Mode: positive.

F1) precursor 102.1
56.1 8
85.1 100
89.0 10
Tentative composition C5H12NO+. A better scan would help confirm this. Retention 36.3 min. Energy setting: 35.

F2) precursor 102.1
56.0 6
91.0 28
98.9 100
Tentative composition C5H12NO+. A better scan would help confirm this. Retention 36.0 min. Energy setting: 35.

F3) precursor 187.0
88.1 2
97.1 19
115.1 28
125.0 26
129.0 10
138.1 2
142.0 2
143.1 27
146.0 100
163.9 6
Likely inorganic or metal-containing ion. A better scan would help confirm this. Retention 36.0 min. Energy setting: 35.

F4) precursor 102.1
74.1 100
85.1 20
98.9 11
Tentative composition C5H12NO+. A better scan would help confirm this. Retention 37.4 min. Energy setting: 35.

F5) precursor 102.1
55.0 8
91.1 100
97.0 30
Tentative composition C5H12NO+. A better scan would help confirm this. Retention 36.1 min. Energy setting: 35.

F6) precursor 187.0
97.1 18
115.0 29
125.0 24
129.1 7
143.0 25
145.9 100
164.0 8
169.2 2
Likely inorganic or metal-containing ion. A better scan would help confirm this. Retention 36.0 min. Energy setting: 35.

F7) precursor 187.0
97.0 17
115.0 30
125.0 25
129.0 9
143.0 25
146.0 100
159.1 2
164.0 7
Likely inorganic or metal-containing ion. Retention 36.2 min. Energy setting: 35.

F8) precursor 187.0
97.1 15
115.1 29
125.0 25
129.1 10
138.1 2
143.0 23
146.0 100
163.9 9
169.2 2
Likely inorganic or metal-containing ion. A better scan would help confirm this. Retention 36.1 min. Energy setting: 35.

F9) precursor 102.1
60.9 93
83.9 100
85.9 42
Tentative composition C5H12NO+. A better scan would help confirm this. Retention 36.3 min. Energy setting: 35.

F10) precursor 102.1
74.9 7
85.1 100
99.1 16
Tentative composition C5H12NO+. Retention 36.6 min. Energy setting: 35.

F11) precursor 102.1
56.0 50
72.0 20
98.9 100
Tentative composition C5H12NO+. Retention 37.1 min. Energy setting: 35.

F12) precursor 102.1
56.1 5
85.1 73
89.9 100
Tentative composition C5H12NO+. Retention 36.4 min. Energy setting: 35.

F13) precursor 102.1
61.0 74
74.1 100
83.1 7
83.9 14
Tentative composition C5H12NO+. A better scan would help confirm this. Retention 36.1 min. Energy setting: 35.

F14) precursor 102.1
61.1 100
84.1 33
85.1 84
The ion is C5H12NO+. A better scan would help confirm this. Retention 36.6 min. Energy setting: 35.

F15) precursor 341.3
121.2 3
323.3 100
Tentative composition C20H37O2S+. A better scan would help confirm this. Retention 37.4 min. Energy setting: 35.

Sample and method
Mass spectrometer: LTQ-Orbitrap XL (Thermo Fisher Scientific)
Sample: a blank or control run
Title: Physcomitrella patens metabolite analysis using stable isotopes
